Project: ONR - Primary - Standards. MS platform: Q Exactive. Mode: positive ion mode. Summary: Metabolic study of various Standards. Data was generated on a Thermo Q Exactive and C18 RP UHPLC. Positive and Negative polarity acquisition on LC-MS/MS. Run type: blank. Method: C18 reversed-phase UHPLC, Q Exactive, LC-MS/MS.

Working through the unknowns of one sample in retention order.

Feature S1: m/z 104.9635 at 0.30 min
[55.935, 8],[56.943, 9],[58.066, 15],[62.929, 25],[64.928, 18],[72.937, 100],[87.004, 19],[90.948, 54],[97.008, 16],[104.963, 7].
Reads as inorganic or metal-containing ion. Confidence 0.80.

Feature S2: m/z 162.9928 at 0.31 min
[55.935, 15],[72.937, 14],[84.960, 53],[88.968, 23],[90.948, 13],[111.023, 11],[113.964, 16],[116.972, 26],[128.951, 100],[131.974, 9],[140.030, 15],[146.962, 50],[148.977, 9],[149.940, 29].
Reads as inorganic or metal-containing ion. Confidence 0.80.

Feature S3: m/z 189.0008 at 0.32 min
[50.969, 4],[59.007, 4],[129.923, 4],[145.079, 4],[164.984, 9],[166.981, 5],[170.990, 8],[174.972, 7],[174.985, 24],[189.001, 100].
Reads as inorganic or metal-containing ion. Confidence 0.65.

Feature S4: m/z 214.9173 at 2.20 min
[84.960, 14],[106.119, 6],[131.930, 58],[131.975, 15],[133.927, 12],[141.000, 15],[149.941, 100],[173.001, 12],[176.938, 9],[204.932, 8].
Reads as inorganic or metal-containing ion. Confidence 0.80.

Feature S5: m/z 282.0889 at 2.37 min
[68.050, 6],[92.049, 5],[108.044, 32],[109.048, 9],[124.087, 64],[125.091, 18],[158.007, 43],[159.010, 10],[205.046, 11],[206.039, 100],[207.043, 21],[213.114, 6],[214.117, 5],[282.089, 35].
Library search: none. No confident formula.

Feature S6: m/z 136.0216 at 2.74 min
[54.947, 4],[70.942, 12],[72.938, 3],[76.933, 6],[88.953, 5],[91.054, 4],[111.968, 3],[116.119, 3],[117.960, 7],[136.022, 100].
Reads as inorganic or metal-containing ion. Confidence 0.80.

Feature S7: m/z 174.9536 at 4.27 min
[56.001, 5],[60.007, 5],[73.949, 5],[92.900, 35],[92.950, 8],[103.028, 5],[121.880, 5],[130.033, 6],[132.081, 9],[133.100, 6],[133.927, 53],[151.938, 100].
Reads as inorganic or metal-containing ion. Confidence 0.80.

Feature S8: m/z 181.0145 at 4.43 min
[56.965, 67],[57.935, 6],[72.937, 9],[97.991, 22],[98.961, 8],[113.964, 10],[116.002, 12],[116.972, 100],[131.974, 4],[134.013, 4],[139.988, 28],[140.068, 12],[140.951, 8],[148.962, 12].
Reads as inorganic or metal-containing ion. Confidence 0.80.
